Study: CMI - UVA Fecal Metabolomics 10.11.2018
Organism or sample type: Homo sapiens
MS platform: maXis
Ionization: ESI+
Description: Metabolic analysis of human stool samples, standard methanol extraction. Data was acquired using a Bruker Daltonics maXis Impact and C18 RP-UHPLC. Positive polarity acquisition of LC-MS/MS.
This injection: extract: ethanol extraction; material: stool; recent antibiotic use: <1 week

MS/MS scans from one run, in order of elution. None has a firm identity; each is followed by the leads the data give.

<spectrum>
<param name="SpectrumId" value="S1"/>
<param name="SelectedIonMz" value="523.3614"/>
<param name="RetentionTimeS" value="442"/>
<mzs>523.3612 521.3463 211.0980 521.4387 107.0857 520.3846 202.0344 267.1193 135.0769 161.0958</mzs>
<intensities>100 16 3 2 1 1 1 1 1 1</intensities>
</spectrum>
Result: Tentative composition C28H52NaO7+. A better scan would help confirm this.

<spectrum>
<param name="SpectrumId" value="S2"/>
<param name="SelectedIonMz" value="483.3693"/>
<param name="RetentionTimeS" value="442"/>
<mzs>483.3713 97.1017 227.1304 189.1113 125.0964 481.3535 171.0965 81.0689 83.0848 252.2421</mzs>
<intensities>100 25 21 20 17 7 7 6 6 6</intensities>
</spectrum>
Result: Fragments with one fitting formula: 125.0964 C8H13O+, 97.1017 C7H13+. No confident formula. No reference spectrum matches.

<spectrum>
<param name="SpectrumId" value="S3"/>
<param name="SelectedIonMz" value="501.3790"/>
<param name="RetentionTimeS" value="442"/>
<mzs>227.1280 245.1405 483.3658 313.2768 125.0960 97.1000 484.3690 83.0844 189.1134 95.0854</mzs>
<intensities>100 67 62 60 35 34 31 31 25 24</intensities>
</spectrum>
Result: Ion formula C28H53O7+; adduct and structure open. A better scan would help confirm this.

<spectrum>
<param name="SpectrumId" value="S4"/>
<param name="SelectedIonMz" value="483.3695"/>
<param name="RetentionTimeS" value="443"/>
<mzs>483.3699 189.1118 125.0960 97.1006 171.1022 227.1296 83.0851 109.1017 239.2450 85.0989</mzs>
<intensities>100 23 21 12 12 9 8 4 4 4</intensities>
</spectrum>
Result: Fragments with one fitting formula: 125.0960 C8H13O+, 109.1017 C8H13+, 83.0851 C6H11+. No confident formula. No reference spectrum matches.

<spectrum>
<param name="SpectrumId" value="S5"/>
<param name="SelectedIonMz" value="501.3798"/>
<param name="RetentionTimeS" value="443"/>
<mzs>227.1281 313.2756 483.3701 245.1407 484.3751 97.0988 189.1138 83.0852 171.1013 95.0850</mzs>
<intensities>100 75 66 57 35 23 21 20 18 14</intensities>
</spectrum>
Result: Ion formula C28H53O7+; adduct and structure open. A better scan would help confirm this.

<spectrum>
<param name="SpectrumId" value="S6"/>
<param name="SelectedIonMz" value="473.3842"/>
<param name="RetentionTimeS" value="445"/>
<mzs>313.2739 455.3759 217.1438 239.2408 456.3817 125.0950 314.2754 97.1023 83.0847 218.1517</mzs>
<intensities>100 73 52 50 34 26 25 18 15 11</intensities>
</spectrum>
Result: Tentative composition C27H53O6+. A better scan would help confirm this.
Peaks: 313.2739: C19H37O3+ | 217.1438: C11H21O4+ | 83.0847: C6H11+

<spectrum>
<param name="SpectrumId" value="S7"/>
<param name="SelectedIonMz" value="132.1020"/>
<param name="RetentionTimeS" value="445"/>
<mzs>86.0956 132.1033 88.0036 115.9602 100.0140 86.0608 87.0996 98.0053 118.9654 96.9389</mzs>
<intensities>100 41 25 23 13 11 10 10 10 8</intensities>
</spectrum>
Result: [M+H]+ of C6H13NO2; a weak lead is Leucine, CC(C)CC(N)C(=O)O or something close to it. Likely class: Carboxylic acids and derivatives.
Peaks: 132.1033: precursor | 86.0956: C5H12N+ loss of CH2O2 | 86.0608: C4H8NO+ loss of C2H6O
Possible structures for C6H13NO2 [M+H]+ (probability): Leucine, CC(C)CC(N)C(=O)O: 0.50 | Isoleucine, CCC(C)C(N)C(=O)O: 0.07 | other: 0.43

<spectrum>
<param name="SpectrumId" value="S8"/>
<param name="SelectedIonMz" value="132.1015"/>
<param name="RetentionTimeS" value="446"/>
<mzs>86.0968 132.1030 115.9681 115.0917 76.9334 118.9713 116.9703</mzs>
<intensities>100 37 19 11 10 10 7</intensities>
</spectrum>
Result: [M+H]+ of C6H13NO2; a weak lead is Leucine, CC(C)CC(N)C(=O)O or something close to it. Likely class: Carboxylic acids and derivatives.
Peaks: 132.1030: precursor | 86.0968: C5H12N+ loss of CH2O2
Possible structures for C6H13NO2 [M+H]+ (probability): Leucine, CC(C)CC(N)C(=O)O: 0.52 | Isoleucine, CCC(C)C(N)C(=O)O: 0.06 | other: 0.42

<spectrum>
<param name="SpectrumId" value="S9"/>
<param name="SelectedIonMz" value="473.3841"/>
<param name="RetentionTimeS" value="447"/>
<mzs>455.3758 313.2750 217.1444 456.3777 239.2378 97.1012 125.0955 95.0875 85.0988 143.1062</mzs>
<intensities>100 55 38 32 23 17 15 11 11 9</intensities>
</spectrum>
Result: Ion formula C27H53O6+; adduct and structure open. A better scan would help confirm this.

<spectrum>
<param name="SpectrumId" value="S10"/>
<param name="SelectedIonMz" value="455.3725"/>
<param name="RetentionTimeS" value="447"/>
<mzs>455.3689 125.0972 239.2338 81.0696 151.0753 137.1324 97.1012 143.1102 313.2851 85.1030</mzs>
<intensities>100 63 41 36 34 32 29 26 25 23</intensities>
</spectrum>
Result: Fragments with one fitting formula: 137.1324 C10H17+, 97.1012 C7H13+, 81.0696 C6H9+. No confident formula. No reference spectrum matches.

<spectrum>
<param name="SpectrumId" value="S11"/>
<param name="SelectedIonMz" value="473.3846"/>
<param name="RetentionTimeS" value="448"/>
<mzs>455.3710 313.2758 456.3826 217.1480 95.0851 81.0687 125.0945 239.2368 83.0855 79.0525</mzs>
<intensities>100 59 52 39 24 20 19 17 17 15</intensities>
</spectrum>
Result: Tentative composition C27H53O6+.

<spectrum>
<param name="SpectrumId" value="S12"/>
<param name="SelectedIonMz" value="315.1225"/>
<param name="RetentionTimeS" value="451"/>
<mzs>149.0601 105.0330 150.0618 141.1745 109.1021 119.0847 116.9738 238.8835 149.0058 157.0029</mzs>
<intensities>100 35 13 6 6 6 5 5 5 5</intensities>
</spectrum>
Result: [M+H]+ of C18H18O5; a weak lead is Diethylene glycol dibenzoate, O=C(OCCOCCOC(=O)c1ccccc1)c1ccccc1 or something close to it. A better scan would help confirm this.
Peaks: 149.0601: C9H9O2+ | 119.0847: C9H11+ | 109.1021: C8H13+ | 105.0330: C7H5O+
Possible structures for C18H18O5 [M+H]+ (probability): Diethylene glycol dibenzoate, O=C(OCCOCCOC(=O)c1ccccc1)c1ccccc1: 0.42 | other: 0.58

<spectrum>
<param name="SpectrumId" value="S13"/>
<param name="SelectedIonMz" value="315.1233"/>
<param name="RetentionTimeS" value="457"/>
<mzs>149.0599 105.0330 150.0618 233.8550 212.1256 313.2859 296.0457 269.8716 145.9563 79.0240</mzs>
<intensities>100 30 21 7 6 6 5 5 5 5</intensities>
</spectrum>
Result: [M+H]+ of C18H18O5; a weak lead is Diethylene glycol dibenzoate, O=C(OCCOCCOC(=O)c1ccccc1)c1ccccc1 or something close to it. A better scan would help confirm this.
Peaks: 149.0599: C9H9O2+ | 105.0330: C7H5O+
Possible structures for C18H18O5 [M+H]+ (probability): Diethylene glycol dibenzoate, O=C(OCCOCCOC(=O)c1ccccc1)c1ccccc1: 0.46 | other: 0.54

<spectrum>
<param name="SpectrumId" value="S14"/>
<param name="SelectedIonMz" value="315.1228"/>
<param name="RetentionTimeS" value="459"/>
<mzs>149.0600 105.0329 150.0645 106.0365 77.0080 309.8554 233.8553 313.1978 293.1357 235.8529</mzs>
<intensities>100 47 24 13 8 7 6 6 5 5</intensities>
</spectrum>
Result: [M+H]+ of C18H18O5; best candidate, uncertain: Diethylene glycol dibenzoate, O=C(OCCOCCOC(=O)c1ccccc1)c1ccccc1. A better scan would help confirm this.
Peaks: 149.0600: C9H9O2+ | 105.0329: C7H5O+
Possible structures for C18H18O5 [M+H]+ (probability): Diethylene glycol dibenzoate, O=C(OCCOCCOC(=O)c1ccccc1)c1ccccc1: 0.50 | other: 0.50

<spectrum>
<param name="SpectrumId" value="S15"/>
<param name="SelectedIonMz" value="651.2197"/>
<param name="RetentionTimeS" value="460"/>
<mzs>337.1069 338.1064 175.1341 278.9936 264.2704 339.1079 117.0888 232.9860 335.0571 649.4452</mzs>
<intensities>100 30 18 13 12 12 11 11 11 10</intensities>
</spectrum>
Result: Tentative composition C36H36NaO10+. A better scan would help confirm this.
Peaks: 337.1069: C20H17O5+

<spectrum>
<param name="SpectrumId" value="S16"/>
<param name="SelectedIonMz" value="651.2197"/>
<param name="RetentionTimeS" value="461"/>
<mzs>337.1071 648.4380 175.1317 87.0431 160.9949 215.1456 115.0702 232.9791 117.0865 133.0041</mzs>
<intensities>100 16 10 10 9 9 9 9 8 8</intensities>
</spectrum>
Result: Tentative composition C36H36NaO10+. A better scan would help confirm this.
Peaks: 337.1071: C20H17O5+ | 87.0431: C4H7O2+

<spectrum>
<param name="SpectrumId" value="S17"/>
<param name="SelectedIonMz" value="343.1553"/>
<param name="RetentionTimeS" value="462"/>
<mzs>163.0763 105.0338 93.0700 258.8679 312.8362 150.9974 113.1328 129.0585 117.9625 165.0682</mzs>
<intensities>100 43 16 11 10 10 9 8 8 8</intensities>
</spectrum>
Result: [M+H]+ of C20H22O5; a weak lead is Di(propylene glycol) dibenzoate, CC(COCC(C)OC(=O)c1ccccc1)OC(=O)c1ccccc1 or something close to it. A better scan would help confirm this.
Peaks: 163.0763: C10H11O2+ | 113.1328: C8H17+ | 105.0338: C7H5O+ | 93.0700: C7H9+
Possible structures for C20H22O5 [M+H]+ (probability): Di(propylene glycol) dibenzoate, CC(COCC(C)OC(=O)c1ccccc1)OC(=O)c1ccccc1: 0.39 | 2-(2-benzoyloxypropoxy)propyl benzoate, CC(COC(=O)c1ccccc1)OCC(C)OC(=O)c1ccccc1: 0.08 | 3-(3-benzoyloxypropoxy)propyl benzoate, O=C(OCCCOCCCOC(=O)c1ccccc1)c1ccccc1: 0.07 | other: 0.46

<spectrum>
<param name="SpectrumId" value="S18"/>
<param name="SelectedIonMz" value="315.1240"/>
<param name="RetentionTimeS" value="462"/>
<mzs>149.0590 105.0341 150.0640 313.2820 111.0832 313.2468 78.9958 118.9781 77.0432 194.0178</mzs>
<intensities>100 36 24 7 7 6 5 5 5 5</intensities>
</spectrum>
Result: [M+H]+ of C18H18O5; best candidate, uncertain: Diethylene glycol dibenzoate, O=C(OCCOCCOC(=O)c1ccccc1)c1ccccc1. A better scan would help confirm this.
Peaks: 149.0590: C9H9O2+ | 105.0341: C7H5O+
Possible structures for C18H18O5 [M+H]+ (probability): Diethylene glycol dibenzoate, O=C(OCCOCCOC(=O)c1ccccc1)c1ccccc1: 0.62 | other: 0.38

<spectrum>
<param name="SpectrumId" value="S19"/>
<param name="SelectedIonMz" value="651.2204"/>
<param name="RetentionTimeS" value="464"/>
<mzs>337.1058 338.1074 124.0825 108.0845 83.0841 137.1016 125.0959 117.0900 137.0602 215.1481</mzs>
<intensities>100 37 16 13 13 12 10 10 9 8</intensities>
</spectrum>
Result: Tentative composition C36H36NaO10+.

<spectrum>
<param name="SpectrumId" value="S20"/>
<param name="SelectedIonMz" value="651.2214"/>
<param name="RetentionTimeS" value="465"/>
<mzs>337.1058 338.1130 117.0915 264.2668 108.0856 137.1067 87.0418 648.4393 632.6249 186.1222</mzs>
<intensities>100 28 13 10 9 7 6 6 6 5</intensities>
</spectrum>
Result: Tentative composition C36H36NaO10+.

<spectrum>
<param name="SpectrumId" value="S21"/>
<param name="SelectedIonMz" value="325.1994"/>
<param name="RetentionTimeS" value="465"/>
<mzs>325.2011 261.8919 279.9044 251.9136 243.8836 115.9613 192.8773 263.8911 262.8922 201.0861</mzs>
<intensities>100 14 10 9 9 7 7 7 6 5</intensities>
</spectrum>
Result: No confident formula. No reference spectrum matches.

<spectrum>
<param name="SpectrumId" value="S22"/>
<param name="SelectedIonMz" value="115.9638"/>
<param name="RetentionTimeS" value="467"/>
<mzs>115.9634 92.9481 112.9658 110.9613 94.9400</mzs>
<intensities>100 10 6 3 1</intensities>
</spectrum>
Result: Likely inorganic or metal-containing ion.

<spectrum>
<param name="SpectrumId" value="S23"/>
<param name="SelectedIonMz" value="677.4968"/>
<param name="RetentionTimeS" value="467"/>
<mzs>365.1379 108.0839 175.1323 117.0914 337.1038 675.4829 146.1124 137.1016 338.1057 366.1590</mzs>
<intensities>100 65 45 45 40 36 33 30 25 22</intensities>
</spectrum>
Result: Fragments with one fitting formula: 117.0914 C6H13O2+. No confident formula. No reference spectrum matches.

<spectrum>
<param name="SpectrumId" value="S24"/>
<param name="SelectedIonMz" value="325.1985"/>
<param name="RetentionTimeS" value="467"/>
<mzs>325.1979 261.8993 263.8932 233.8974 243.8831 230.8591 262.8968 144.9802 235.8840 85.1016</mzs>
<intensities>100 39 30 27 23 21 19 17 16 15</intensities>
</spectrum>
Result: Fragments with one fitting formula: 85.1016 C6H13+. No confident formula. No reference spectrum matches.

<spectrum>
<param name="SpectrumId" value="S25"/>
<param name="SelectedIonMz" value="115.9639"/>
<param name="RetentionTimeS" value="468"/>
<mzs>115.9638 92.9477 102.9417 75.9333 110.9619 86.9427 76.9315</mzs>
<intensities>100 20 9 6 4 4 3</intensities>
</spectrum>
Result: Likely inorganic or metal-containing ion.

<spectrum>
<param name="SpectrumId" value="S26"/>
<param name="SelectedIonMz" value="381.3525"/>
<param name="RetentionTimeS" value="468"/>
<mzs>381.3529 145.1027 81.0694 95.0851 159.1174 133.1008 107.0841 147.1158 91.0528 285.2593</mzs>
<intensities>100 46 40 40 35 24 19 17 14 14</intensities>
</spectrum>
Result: Tentative composition C28H45+. A better scan would help confirm this.

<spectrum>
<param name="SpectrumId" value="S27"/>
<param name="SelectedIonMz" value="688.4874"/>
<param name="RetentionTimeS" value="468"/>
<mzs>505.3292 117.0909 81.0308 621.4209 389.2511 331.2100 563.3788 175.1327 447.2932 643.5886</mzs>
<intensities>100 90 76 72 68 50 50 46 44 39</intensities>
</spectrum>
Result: Fragments with one fitting formula: 117.0909 C6H13O2+. No confident formula. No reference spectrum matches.

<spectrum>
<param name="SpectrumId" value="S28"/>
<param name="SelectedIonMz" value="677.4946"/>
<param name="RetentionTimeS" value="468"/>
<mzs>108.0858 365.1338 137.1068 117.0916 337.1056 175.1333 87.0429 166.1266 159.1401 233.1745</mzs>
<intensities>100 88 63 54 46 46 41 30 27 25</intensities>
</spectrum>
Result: Fragments with one fitting formula: 137.1068 C8H13N2+. No confident formula. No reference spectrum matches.

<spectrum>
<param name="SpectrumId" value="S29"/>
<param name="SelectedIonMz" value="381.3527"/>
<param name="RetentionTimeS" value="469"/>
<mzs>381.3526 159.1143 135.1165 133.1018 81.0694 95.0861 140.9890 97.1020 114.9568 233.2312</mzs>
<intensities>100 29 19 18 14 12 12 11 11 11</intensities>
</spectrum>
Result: Tentative composition C28H45+. A better scan would help confirm this.

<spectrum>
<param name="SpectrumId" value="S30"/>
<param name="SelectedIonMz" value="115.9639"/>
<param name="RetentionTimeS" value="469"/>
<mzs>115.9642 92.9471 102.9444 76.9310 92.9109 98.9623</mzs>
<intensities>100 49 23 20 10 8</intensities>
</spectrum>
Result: Likely inorganic or metal-containing ion.
